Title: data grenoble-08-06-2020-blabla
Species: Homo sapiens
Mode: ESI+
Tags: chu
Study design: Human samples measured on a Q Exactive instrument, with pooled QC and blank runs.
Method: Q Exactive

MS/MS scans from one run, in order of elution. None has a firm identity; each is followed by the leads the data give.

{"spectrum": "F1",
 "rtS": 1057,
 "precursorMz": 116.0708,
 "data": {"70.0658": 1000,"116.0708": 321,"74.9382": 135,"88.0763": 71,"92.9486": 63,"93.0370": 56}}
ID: Likely Proline, O=C(O)C1CCCN1 or a close isomer (C5H9NO2, [M+H]+).
Ranked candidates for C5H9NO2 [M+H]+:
- Proline, O=C(O)C1CCCN1: 0.36
- something else: 0.64
Peaks:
- 116.0708 = C5H10NO2+ (precursor)
- 88.0763 = C4H10NO+ loss of CO
- 70.0658 = C4H8N+ loss of CH2O2

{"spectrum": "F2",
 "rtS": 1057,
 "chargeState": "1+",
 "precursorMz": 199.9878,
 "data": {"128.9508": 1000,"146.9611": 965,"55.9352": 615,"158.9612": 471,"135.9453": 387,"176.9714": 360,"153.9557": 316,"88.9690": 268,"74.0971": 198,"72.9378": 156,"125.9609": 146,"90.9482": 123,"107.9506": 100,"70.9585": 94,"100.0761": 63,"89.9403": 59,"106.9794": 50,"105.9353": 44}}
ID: Reads as inorganic or metal-containing ion.

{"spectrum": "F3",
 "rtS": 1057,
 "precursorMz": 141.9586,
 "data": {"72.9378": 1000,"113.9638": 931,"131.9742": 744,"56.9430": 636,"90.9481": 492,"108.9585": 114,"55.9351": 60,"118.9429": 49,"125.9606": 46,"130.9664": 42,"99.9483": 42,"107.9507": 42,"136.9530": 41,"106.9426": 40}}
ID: Reads as inorganic or metal-containing ion.

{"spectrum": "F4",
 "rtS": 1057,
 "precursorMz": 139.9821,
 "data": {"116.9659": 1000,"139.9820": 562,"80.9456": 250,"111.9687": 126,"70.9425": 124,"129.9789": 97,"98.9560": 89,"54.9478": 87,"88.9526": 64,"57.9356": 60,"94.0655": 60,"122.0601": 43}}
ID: Reads as inorganic or metal-containing ion.

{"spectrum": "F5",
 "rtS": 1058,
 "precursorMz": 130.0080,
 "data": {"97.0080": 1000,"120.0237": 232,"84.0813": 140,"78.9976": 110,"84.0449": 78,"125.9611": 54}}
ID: Reads as aluminium adduct ion (AlC3H5NO3+).

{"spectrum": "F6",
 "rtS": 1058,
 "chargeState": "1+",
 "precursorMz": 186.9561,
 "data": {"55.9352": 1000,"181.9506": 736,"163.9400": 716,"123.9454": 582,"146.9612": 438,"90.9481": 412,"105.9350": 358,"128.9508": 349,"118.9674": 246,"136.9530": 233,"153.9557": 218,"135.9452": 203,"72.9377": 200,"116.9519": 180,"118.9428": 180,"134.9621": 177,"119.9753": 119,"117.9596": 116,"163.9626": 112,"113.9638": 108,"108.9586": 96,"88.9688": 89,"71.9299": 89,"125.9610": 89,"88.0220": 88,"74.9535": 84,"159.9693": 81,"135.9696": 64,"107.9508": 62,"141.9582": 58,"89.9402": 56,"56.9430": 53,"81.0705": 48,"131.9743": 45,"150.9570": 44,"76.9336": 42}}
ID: Reads as inorganic or metal-containing ion.

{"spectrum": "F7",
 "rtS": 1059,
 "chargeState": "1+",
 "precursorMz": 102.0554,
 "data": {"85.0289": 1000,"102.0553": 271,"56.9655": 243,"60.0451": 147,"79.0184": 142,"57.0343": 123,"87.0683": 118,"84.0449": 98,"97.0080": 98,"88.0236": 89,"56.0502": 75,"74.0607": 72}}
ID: Likely formula C4H7NO2 ([M+H]+, ion C4H8NO2+).
Ranked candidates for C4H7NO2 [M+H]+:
- Acetoacetamide, CC(=O)CC(N)=O: 0.17
- something else: 0.83
Peaks:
- 102.0553 = C4H8NO2+ (precursor)
- 85.0289 = C4H5O2+ loss of NH3
- 84.0449 = C4H6NO+ loss of H2O
- 74.0607 = C3H8NO+ loss of CO
- 60.0451 = C2H6NO+ loss of C2H2O
- 57.0343 = C3H5O+ loss of CH3NO
- 56.0502 = C3H6N+ loss of CH2O2

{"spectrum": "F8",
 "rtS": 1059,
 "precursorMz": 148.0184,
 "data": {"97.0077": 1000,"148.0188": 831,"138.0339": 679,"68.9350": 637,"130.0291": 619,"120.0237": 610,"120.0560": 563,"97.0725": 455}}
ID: Reads as aluminium adduct ion (AlC4H6N2ONa+).

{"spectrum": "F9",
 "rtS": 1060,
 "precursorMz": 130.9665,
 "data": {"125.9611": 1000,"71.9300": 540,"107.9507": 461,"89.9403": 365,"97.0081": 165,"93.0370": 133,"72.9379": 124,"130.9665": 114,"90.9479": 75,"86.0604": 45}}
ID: Reads as inorganic or metal-containing ion.

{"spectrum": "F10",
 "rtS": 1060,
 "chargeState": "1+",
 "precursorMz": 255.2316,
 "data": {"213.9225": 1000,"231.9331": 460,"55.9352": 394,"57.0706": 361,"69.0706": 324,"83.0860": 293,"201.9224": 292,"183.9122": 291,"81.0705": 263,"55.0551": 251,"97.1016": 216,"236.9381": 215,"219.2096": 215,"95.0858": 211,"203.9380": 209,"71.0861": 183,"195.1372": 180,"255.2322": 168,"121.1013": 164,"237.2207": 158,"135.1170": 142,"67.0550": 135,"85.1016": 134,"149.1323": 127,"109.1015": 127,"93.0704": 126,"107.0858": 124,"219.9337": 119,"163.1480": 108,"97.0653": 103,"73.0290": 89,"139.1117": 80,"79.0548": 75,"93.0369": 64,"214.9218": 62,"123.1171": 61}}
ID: Ion formula C16H31O2+; adduct and structure open.

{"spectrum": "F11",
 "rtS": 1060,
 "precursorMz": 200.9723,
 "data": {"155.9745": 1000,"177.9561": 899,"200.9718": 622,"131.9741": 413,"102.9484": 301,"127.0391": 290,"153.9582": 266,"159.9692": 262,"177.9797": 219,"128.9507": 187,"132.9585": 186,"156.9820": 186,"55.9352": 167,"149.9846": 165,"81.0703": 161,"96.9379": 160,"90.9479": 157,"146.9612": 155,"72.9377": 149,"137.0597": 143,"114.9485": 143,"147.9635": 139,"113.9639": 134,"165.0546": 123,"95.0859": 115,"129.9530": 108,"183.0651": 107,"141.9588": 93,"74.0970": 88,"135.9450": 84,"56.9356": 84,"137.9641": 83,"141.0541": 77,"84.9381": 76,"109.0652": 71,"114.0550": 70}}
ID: Reads as inorganic or metal-containing ion.

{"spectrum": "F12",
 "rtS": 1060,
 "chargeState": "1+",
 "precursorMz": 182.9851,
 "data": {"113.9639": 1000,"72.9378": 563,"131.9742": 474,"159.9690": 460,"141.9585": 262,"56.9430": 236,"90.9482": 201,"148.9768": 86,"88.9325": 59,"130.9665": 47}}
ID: Reads as inorganic or metal-containing ion.

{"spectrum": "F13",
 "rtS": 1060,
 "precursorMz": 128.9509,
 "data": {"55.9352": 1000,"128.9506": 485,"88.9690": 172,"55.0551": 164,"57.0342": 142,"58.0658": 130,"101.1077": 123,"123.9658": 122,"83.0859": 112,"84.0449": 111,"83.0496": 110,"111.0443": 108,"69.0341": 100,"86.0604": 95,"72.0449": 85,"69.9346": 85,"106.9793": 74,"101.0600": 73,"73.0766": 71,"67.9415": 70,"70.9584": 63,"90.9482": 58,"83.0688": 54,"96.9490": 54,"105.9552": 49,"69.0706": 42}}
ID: Reads as inorganic or metal-containing ion. This scan alone may not settle the call.

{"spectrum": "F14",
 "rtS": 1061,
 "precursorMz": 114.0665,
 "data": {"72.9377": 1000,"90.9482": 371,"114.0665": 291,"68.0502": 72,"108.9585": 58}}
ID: Tentative composition C4H8N3O+. This scan alone may not settle the call. Much of the strong signal is not assigned to this ion.

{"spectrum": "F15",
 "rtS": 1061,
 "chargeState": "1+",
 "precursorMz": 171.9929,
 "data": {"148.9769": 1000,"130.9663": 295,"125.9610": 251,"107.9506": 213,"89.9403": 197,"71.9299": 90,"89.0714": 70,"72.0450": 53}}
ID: Reads as inorganic or metal-containing ion.
